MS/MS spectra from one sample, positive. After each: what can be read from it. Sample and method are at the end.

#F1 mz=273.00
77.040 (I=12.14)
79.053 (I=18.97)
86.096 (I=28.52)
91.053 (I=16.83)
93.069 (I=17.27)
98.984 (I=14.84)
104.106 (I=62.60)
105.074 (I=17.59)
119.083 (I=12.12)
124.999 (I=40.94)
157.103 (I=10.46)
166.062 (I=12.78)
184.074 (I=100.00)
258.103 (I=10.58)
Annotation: Reads as inorganic or metal-containing ion. This scan alone may not settle the call. Confidence 0.78. Eluted at 12.9 min.

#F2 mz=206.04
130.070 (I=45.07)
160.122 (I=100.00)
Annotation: Reads as siloxane background ion. This scan alone may not settle the call. Confidence 0.93. Eluted at 13.0 min.

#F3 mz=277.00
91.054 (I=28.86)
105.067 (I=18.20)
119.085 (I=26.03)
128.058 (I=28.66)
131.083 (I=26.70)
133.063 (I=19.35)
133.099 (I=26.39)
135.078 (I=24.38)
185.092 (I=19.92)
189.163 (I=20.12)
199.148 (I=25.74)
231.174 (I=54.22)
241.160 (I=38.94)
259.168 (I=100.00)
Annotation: Small ions: 91.054 C7H7+. No formula scored well. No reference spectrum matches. Eluted at 13.1 min.

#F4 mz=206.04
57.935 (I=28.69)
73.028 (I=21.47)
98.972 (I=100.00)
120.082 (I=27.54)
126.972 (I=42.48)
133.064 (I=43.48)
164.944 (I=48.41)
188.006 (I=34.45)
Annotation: Reads as inorganic or metal-containing ion. This scan alone may not settle the call. Confidence 0.78. Eluted at 13.1 min.

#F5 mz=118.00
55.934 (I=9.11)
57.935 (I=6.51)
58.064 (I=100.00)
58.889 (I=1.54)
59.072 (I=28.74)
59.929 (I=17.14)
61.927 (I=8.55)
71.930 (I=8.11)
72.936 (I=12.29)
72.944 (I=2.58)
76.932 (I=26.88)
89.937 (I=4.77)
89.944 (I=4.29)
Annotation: Reads as inorganic or metal-containing ion. This scan alone may not settle the call. Confidence 0.78. Eluted at 13.1 min.

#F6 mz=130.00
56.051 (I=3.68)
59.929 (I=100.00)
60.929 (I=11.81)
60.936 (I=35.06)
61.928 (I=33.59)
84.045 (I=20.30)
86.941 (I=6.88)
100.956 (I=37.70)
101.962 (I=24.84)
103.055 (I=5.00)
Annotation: Reads as inorganic or metal-containing ion. Confidence 0.80. Eluted at 13.1 min.

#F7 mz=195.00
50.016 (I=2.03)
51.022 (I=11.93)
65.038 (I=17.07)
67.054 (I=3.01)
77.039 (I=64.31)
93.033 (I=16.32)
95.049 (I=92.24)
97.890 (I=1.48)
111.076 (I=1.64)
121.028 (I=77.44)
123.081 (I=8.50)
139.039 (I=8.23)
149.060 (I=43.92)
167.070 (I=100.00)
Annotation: No formula scored well. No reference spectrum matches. Eluted at 13.1 min.

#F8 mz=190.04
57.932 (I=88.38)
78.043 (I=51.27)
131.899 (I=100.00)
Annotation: Reads as inorganic or metal-containing ion. This scan alone may not settle the call. Confidence 0.78. Eluted at 13.1 min.

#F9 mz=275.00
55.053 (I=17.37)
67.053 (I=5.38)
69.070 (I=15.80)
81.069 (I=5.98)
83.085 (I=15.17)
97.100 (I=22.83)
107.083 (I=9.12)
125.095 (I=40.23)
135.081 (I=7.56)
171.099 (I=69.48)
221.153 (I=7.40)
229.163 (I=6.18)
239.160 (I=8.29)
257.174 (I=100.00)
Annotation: Small ions: 69.070 C5H9+. No formula scored well. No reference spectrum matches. Eluted at 13.2 min.

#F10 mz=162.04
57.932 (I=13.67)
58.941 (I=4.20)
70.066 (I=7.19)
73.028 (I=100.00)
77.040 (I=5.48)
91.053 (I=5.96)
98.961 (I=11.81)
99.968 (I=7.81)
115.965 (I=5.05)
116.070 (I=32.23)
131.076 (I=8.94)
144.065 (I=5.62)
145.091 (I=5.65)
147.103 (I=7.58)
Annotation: No formula scored well. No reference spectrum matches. Eluted at 13.3 min.

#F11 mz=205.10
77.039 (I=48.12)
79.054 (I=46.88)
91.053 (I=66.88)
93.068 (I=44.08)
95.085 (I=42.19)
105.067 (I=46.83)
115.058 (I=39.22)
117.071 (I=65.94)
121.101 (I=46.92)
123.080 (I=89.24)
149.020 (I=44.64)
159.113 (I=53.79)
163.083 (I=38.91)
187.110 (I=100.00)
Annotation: Small ions: 159.113 C7H15N2O2+, 95.085 C7H11+, 79.054 C6H7+. No formula scored well. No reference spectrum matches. Eluted at 13.3 min.

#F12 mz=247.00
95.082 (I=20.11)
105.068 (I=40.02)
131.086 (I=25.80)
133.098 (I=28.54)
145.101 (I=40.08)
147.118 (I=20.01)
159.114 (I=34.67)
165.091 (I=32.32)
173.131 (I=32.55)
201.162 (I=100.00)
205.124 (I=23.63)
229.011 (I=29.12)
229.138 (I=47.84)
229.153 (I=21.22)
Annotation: Reads as inorganic or metal-containing ion. This scan alone may not settle the call. Confidence 0.78. Eluted at 13.3 min.

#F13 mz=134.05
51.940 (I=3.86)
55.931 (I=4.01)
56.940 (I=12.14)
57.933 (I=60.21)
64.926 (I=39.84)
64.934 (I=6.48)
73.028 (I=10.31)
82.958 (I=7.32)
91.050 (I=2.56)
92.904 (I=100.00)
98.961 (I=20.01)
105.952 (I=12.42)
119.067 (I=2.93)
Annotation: Reads as inorganic or metal-containing ion. Confidence 0.80. Eluted at 13.3 min.

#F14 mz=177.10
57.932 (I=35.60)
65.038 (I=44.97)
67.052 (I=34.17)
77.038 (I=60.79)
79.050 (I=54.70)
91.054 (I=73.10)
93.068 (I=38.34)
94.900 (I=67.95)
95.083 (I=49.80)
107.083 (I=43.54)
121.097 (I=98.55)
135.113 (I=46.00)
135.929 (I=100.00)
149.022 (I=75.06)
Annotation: Small ions: 121.097 C4H13N2O2+. No formula scored well. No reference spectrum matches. Eluted at 13.3 min.

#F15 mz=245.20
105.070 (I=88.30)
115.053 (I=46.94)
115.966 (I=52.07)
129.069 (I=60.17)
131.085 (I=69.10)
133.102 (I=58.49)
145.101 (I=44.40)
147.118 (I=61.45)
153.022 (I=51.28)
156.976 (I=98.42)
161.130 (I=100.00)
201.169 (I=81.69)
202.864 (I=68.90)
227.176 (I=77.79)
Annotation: Reads as inorganic or metal-containing ion. This scan alone may not settle the call. Confidence 0.78. Eluted at 13.3 min.

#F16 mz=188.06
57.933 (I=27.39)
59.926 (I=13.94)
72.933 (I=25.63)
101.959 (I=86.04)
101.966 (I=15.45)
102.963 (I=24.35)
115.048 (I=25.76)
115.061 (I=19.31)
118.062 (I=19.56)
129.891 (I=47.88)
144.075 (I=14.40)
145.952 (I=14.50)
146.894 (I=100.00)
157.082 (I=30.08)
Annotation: Reads as inorganic or metal-containing ion. This scan alone may not settle the call. Confidence 0.78. Eluted at 13.3 min.

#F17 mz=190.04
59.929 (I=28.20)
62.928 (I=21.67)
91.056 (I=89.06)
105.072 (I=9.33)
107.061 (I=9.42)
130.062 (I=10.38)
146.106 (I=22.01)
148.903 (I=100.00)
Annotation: Reads as inorganic or metal-containing ion. This scan alone may not settle the call. Confidence 0.78. Eluted at 13.3 min.

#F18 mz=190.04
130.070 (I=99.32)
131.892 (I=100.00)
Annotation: Reads as inorganic or metal-containing ion. This scan alone may not settle the call. Confidence 0.78. Eluted at 13.4 min.

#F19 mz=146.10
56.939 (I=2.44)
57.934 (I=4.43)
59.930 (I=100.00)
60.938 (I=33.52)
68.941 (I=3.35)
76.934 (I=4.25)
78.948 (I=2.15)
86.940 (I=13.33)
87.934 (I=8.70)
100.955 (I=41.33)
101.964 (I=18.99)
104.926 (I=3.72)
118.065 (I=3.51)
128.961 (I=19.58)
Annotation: Reads as inorganic or metal-containing ion. Confidence 0.80. Eluted at 13.5 min.

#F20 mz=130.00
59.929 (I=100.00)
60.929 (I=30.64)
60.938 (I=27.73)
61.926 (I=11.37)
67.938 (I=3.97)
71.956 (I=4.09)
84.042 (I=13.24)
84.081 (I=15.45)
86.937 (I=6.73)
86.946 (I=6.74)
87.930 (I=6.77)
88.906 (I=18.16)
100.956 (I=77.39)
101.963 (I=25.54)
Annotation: Reads as inorganic or metal-containing ion. Confidence 0.80. Eluted at 13.5 min.

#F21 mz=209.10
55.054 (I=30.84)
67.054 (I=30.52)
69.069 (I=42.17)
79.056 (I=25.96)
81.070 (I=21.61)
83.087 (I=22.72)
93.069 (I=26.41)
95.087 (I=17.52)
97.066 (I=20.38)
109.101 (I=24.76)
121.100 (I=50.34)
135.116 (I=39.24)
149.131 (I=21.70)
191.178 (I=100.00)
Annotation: Reads as inorganic or metal-containing ion. This scan alone may not settle the call. Confidence 0.78. Eluted at 13.5 min.

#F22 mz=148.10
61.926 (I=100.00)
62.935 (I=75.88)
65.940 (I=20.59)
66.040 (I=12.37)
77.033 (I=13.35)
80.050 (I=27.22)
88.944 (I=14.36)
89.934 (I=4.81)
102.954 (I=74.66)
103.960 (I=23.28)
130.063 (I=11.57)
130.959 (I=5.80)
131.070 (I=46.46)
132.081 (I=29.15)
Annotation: Reads as inorganic or metal-containing ion. Confidence 0.80. Eluted at 13.6 min.

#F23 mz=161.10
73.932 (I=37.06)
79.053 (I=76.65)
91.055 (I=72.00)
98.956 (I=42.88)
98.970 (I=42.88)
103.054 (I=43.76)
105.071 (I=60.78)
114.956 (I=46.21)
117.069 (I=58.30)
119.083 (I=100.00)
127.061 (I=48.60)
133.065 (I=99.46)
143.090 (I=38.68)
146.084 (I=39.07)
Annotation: No formula scored well. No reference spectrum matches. Eluted at 13.6 min.

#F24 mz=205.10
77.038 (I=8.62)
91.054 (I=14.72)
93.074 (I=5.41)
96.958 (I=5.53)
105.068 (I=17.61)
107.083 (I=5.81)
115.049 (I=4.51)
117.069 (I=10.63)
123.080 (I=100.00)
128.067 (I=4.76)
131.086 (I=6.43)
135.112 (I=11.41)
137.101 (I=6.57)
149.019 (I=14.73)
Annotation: Small ions: 117.069 C9H9+, 91.054 C7H7+. No formula scored well. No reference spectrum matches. Eluted at 13.6 min.

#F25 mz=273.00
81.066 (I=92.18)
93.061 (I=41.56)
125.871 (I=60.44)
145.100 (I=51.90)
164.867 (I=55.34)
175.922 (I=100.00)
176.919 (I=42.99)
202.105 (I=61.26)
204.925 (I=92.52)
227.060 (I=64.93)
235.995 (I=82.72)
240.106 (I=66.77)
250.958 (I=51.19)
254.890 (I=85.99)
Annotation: Reads as inorganic or metal-containing ion. This scan alone may not settle the call. Confidence 0.78. Eluted at 13.6 min.

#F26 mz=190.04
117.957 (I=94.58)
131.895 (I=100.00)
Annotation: Reads as inorganic or metal-containing ion. This scan alone may not settle the call. Confidence 0.78. Eluted at 13.6 min.

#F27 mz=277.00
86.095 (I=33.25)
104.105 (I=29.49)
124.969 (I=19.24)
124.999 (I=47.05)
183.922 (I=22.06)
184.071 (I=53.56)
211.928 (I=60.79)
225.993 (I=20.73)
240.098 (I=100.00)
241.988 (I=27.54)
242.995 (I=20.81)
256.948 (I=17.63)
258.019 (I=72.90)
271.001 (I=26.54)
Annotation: No formula scored well. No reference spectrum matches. Eluted at 13.7 min.

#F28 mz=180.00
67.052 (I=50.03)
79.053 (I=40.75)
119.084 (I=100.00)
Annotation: Reads as inorganic or metal-containing ion. This scan alone may not settle the call. Confidence 0.78. Eluted at 13.7 min.

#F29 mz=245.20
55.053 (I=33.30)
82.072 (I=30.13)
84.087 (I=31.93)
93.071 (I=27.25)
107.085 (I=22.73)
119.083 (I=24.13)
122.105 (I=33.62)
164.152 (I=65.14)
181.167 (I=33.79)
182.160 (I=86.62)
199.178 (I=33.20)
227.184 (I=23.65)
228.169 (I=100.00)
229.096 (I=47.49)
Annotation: Reads as inorganic or metal-containing ion. This scan alone may not settle the call. Confidence 0.78. Eluted at 13.7 min.

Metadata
Source: Mus musculus
Acquired on: ABI Sciex 5600 TripleTOF
Study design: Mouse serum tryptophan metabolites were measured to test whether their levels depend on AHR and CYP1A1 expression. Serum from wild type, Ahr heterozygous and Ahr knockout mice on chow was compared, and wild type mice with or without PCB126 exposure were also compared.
Run details: treatment: none (chow diet); genotype: wild type; material: serum
Data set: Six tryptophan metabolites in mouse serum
